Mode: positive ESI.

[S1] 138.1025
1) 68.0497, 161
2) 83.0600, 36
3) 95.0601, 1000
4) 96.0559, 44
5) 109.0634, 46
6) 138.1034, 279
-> By mass alone: 95.0601 C5H7N2+, 68.0497 C4H6N+. It comes off at 721 s.

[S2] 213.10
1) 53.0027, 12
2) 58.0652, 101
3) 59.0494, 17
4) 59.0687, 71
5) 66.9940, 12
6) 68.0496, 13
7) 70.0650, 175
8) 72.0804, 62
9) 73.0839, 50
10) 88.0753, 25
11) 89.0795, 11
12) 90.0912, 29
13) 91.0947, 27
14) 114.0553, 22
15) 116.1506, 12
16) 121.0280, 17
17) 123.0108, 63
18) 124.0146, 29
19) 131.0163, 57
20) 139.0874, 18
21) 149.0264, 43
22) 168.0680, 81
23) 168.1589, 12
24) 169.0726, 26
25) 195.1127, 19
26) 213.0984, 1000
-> By mass alone: 72.0804 C4H10N+, 70.0650 C4H8N+, 58.0652 C3H8N+. Often a marker: 70.0650 (proline immonium); isomers are possible. It comes off at 556 s.

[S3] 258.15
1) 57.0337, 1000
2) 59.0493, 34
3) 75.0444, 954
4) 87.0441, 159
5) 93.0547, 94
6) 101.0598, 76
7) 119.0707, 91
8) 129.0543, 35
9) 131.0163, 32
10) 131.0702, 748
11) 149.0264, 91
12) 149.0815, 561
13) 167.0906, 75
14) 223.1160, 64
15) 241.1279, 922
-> By mass alone: 87.0441 C4H7O2+, 75.0444 C3H7O2+, 57.0337 C3H5O+. It comes off at 548 s.

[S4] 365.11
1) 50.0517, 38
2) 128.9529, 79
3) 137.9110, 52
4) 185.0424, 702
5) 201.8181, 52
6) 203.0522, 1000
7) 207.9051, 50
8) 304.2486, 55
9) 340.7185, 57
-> No confident match or formula. It comes off at 740 s.

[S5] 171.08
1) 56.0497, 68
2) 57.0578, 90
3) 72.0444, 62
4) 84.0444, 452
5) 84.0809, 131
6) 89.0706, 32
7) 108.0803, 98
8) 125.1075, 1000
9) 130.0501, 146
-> Unknown. It comes off at 587 s.

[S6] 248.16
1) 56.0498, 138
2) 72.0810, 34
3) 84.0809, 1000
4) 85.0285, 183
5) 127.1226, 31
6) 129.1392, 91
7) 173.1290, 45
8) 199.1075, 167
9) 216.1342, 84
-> By mass alone: 85.0285 C4H5O2+, 84.0809 C5H10N+, 56.0498 C3H6N+. Often a marker: 84.0809 (lysine or pipecolate immonium); isomers are possible. It comes off at 643 s.

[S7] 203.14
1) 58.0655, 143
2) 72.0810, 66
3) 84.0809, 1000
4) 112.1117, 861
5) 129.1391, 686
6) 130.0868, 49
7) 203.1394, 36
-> By mass alone: 129.1391 C7H17N2+, 112.1117 C7H14N+, 84.0809 C5H10N+. Often a marker: 84.0809 (lysine or pipecolate immonium); isomers are possible. It comes off at 722 s.

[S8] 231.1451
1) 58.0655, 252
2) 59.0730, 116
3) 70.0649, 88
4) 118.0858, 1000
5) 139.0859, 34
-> By mass alone: 118.0858 C5H12NO2+, 70.0649 C4H8N+, 58.0655 C3H8N+. It comes off at 593 s.

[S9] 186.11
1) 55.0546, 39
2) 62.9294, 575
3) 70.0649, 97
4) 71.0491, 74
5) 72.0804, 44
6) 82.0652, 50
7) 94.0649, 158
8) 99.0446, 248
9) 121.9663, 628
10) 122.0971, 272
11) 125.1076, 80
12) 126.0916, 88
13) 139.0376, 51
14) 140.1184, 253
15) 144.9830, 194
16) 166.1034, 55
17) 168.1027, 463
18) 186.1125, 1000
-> By mass alone: 140.1184 C7H14N3+, 72.0804 C4H10N+. It comes off at 616 s.

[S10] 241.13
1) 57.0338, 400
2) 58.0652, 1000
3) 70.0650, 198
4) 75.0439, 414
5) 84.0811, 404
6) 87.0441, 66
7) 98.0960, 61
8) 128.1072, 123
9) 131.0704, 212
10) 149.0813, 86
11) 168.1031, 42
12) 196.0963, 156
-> By mass alone: 84.0811 C5H10N+, 75.0439 C3H7O2+, 58.0652 C3H8N+. Often a marker: 84.0811 (lysine or pipecolate immonium); isomers are possible. It comes off at 557 s.

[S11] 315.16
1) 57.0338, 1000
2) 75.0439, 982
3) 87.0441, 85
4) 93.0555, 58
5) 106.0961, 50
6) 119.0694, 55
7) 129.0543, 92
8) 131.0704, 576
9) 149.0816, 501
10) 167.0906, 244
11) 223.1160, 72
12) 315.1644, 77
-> By mass alone: 131.0704 C6H11O3+, 75.0439 C3H7O2+, 57.0338 C3H5O+. It comes off at 550 s.

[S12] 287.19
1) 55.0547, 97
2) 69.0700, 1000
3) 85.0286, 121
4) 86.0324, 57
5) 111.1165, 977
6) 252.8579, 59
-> By mass alone: 111.1165 C8H15+, 85.0286 C4H5O2+, 69.0700 C5H9+. It comes off at 555 s.

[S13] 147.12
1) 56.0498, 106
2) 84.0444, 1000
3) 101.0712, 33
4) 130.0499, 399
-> Not annotated. It comes off at 739 s.

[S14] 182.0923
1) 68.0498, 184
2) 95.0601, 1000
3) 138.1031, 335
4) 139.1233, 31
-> By mass alone: 138.1031 C7H12N3+, 95.0601 C5H7N2+, 68.0498 C4H6N+. It comes off at 718 s.

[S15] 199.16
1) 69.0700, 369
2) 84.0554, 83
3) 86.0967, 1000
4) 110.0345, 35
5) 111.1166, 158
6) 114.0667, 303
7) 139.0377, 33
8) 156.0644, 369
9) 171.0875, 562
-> No confident match or formula. It comes off at 540 s.

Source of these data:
Species: Homo sapiens
Mass spectrometer: Q Exactive
Smoking: NonSmoker
Material: urine
Clinical group: resistant hypertension patients
Extract: chloroform/methanol/water (1:3:1)
Method: pHILIC, Q Exactive, positive mode MS/MS
Dataset: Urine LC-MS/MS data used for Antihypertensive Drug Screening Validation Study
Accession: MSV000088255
